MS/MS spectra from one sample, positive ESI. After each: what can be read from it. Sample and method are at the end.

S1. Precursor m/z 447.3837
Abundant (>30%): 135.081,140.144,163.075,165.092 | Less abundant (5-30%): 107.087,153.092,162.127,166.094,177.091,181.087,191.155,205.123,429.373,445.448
Neutral losses: H2O to 429.373. Main product ions: 429.373 C29H49O2+, 165.092 C10H13O2+, 163.075 C10H11O2+, 135.081 C9H11O+. C29H51O3+; most likely C29H50O3 as [M+H]+. No structure assigned. Likely class: Prenol lipids. (p = 0.84). tR 656 s.
Chance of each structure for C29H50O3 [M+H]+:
Tocopherylquinone, CC1=C(C)C(=O)C(CCC(C)(O)CCCC(C)CCCC(C)CCCC(C)C)=C(C)C1=O: 0.50
CC1=C(C)C(=O)C2(CCC(C)CCCC(C)CCCC(C)CCCC(C)C)OC2(C)C1=O: 0.06
CC1=C(C)C2=C(CCC(C)(CCCC(C)CCCC(C)CCCC(C)C)O2)C(C)(O)C1=O: 0.06
Cc1c(O)c(C)c2c(c1CO)OC(C)(CCCC(C)CCCC(C)CCCC(C)C)CC2: 0.05
CC1=C(C)C(C)(O)C(=O)C2=C1OC(C)(CCCC(C)CCCC(C)CCCC(C)C)CC2: 0.04
something else: 0.29

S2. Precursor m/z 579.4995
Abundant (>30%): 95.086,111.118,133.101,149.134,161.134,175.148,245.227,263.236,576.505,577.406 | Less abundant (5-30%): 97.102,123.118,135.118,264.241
Composition C36H67O5+; not identified further. Likely class: Glycerolipids. A better scan would help confirm this. (p = 0.96). tR 619 s.

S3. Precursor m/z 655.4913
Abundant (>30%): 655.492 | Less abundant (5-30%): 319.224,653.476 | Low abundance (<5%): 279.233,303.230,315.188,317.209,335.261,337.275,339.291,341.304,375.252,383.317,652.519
Peaks explained: 375.252 C21H36NaO4+, 339.291 C21H39O3+, 337.275 C21H37O3+. Ion formula probably C39H68NaO6+. tR 646 s.

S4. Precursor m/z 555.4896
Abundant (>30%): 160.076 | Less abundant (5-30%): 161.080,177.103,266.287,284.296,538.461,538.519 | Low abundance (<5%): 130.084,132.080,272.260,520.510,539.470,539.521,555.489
Fragment formulas: 284.296 C18H38NO+, 177.103 C10H13N2O+, 160.076 C10H10NO+. [M+H]+ of C36H62N2O2; probably N-[2-(5-hydroxy-1H-indol-3-yl)ethyl]hexacosanamide, CCCCCCCCCCCCCCCCCCCCCCCCCC(=O)NCCc1c[nH]c2ccc(O)cc12 or a near isomer. Likely class: Indoles and derivatives. (p = 0.72). tR 661 s.
Chance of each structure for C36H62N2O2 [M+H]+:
N-[2-(5-hydroxy-1H-indol-3-yl)ethyl]hexacosanamide, CCCCCCCCCCCCCCCCCCCCCCCCCC(=O)NCCc1c[nH]c2ccc(O)cc12: 0.72
something else: 0.28

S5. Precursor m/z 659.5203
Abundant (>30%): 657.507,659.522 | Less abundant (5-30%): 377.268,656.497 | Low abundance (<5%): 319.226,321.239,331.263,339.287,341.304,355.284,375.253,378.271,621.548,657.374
Composition C39H72NaO6+; not identified further. tR 662 s.

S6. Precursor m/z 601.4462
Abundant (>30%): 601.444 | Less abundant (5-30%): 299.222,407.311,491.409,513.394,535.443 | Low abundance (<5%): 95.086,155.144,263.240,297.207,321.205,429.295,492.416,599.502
Ion formula probably C35H62NaO6+. tR 681 s.

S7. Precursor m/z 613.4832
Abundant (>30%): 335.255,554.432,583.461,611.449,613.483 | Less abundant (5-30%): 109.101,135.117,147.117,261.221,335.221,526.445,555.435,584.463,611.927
Fragments: 261.221 C18H29O+, 135.117 C10H15+, 109.101 C8H13+. Ion formula probably C39H65O5+. tR 609 s.

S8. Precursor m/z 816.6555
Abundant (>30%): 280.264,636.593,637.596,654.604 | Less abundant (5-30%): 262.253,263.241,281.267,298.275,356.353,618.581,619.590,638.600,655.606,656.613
Neutral losses: C6H10O5 to 654.604, C6H12O6 to 636.593. Fragments: 654.604 C40H80NO5+, 637.596 C44H77O2+, 636.593 C40H78NO4+. Tentatively the lipid HexCer 40:1;O4 (C46H89NO10, [M+H]+). (p = 0.67). tR 683 s.

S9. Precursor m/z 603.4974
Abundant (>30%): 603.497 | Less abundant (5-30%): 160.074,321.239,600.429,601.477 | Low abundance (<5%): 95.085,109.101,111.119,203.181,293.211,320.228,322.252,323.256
Ion formula probably C36H68NaO5+. A better scan would help confirm this. tR 659 s.

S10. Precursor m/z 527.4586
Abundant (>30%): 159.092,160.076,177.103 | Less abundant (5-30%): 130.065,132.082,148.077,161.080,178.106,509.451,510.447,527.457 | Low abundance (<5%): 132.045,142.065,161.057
Neutral losses: H2O to 509.451. [M+H]+ of C34H58N2O2; probably N-lignoceroyl-5-hydroxytryptamide, CCCCCCCCCCCCCCCCCCCCCCCC(=O)NCCc1c[nH]c2ccc(O)cc12 or a near isomer. (p = 0.79). tR 669 s.
Chance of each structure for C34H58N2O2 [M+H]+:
N-lignoceroyl-5-hydroxytryptamide, CCCCCCCCCCCCCCCCCCCCCCCC(=O)NCCc1c[nH]c2ccc(O)cc12: 0.79
something else: 0.21

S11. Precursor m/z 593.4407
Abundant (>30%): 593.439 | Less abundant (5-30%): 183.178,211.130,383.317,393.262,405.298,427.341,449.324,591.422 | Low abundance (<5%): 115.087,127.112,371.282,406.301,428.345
Ion formula probably C33H62NaO7+. This ion alone may not settle the call. (p = 0.84). tR 619 s.

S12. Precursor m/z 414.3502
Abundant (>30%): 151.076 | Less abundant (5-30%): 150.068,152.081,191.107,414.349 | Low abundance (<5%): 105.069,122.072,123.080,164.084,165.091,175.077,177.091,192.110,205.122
Formula candidates: C24H49NO2P+ 0.18. tR 626 s.

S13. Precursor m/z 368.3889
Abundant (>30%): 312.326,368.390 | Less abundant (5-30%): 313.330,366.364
Neutral losses: C4H8 to 312.326. Composition C24H50NO+; not identified further. tR 625 s.

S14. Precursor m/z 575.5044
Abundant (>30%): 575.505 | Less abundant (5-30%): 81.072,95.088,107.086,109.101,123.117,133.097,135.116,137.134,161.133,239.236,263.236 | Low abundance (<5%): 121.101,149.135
Ion formula probably C37H67O4+. The call may need more than this one scan. tR 622 s.

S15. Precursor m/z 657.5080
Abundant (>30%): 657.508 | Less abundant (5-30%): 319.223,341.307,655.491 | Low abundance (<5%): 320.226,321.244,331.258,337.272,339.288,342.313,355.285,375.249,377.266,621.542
Composition C39H70NaO6+; not identified further. A better scan would help confirm this. tR 664 s.

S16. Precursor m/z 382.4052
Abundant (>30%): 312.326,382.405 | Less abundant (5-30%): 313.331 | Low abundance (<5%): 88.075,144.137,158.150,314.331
Composition C25H52NO+; not identified further. tR 636 s.

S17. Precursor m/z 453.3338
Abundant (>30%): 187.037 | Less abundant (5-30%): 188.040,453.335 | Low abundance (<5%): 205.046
Ion formula probably C28H46NaO3+. (p = 0.58). tR 638 s.
Chance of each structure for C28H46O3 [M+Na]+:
Cc1c(O)cc2c(c1C=O)OC(C)(CCCC(C)CCCC(C)CCCC(C)C)CC2: 0.11
Cc1cc(O)c(C=O)c2c1OC(C)(CCCC(C)CCCC(C)CCCC(C)C)CC2: 0.10
CC(=O)c1c(O)ccc2c1OC(C)(CCCC(C)CCCC(C)CCCC(C)C)CC2: 0.06
CC(=O)c1cc2c(cc1O)OC(C)(CCCC(C)CCCC(C)CCCC(C)C)CC2: 0.04
something else: 0.69

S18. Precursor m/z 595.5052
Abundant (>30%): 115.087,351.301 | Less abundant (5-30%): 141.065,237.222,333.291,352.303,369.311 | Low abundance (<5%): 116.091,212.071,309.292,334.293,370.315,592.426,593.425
Main product ions: 351.301 C21H39N2O2+, 333.291 C21H37N2O+, 237.222 C16H29O+, 115.087 C5H11N2O+. C35H67N2O5+; most likely C35H66N2O5 as [M+H]+. No structure assigned. Likely class: Carboxylic acids and derivatives. (p = 0.82). tR 630 s.
Chance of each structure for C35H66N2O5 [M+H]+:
CCCCC=CCCCCCCCC(=O)OC(CCCCCCCC)CCCCCCC(=O)NC(CCCN)C(=O)O: 0.27
CCCCCCCCCCCCCC(CC(=O)NC1CCCNC1=O)OC(=O)CC(O)CCCCCCCCCCC (in silico): 0.05
CCCCC=CCCCCCCCC(=O)OC(CCCCCCCCCCCCC)CC(=O)NC(CCCN)C(=O)O (in silico): 0.04
something else: 0.64

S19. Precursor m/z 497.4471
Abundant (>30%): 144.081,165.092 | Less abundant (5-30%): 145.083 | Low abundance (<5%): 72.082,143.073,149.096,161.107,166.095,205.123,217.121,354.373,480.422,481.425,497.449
Fragments: 480.422 C33H54NO+, 161.107 C10H13N2+, 144.081 C10H10N+. [M+H]+ of C33H56N2O; a weak lead is Tricosanoic acid tryptamide, CCCCCCCCCCCCCCCCCCCCCCC(=O)NCCc1c[nH]c2ccccc12 or something close to it. Likely class: Indoles and derivatives. (p = 0.67). tR 655 s.
Chance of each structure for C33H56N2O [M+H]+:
Tricosanoic acid tryptamide, CCCCCCCCCCCCCCCCCCCCCCC(=O)NCCc1c[nH]c2ccccc12: 0.67
something else: 0.33

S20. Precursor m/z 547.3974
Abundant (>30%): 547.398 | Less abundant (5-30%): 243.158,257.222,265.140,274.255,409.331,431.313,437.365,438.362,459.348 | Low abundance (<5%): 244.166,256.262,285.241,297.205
Composition C31H56NaO6+; not identified further. This ion alone may not settle the call. tR 653 s.

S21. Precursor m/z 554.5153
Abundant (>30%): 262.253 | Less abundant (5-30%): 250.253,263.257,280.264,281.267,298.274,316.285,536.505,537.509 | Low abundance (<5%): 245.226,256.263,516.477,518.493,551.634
Neutral losses: H2O to 536.505. Tentatively the lipid Cer 34:1;O3 (C34H67NO4, [M+H]+). (p = 0.60). tR 638 s.

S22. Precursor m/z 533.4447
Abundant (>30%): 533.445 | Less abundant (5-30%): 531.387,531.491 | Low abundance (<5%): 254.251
Composition C34H58N2NaO+; not identified further. This ion alone may not settle the call. tR 671 s.

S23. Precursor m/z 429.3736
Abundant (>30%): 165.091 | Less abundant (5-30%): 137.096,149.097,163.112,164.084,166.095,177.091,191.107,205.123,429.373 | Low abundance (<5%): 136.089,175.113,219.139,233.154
Assigned ions: 205.123 C13H17O2+, 191.107 C12H15O2+, 165.091 C10H13O2+, 163.112 C11H15O+. C29H49O2+; most likely C29H48O2 as [M+H]+. No structure assigned. Likely class: Prenol lipids. (p = 0.74). tR 667 s.
Chance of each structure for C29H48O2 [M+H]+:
C=C(C)CCCC(C)CCCC(C)CCCC1(C)CCc2c(C)c(O)c(C)c(C)c2O1: 0.30
C=C(C)C(CCC(C)CCCC(C)C)CCC1(C)CCc2c(C)c(O)c(C)c(C)c2O1: 0.03
something else: 0.67

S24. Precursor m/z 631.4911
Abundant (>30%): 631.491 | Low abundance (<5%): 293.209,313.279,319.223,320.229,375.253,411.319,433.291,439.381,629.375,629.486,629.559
Peaks explained: 439.381 C27H51O4+, 375.253 C21H36NaO4+. Composition C37H68NaO6+; not identified further. tR 664 s.

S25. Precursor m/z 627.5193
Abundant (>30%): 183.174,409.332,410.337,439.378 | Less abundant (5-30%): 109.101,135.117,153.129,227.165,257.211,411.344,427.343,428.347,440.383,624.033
Peaks explained: 427.343 C25H47O5+, 409.332 C25H45O4+, 183.174 C12H23O+. Ion formula probably C37H71O7+. tR 672 s.

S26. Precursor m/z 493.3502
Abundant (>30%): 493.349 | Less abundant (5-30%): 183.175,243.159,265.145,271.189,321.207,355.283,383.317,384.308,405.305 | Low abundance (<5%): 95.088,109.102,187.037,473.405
Formula candidates: C27H50NaO6+ 0.10. tR 622 s.

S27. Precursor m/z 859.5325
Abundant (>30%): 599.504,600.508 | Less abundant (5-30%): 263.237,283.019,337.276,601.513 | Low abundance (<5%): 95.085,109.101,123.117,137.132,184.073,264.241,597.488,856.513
Peaks explained: 599.504 C39H67O4+, 337.276 C21H37O3+. Tentatively the lipid PI 36:4 (C45H79O13P, [M+H]+). (p = 0.60). tR 613 s.

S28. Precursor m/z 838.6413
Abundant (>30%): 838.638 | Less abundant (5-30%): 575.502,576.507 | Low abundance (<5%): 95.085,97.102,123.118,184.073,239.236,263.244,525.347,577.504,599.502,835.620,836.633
Tentatively the lipid HexCer 40:1;O4 (C46H89NO10, [M+Na]+). This ion alone may not settle the call. (p = 0.62). tR 682 s.

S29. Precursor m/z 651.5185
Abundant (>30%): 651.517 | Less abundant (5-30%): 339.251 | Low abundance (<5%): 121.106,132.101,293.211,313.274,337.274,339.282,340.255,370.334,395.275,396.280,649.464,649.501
Unknown. tR 636 s.

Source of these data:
Source given for the study: food metagenome
Mass spectrometer: maXis
Material: food and beverage
Method: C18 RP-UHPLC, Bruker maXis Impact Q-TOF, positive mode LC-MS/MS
Extract: ethanol
Dataset: Global Foodomics dataset 3500
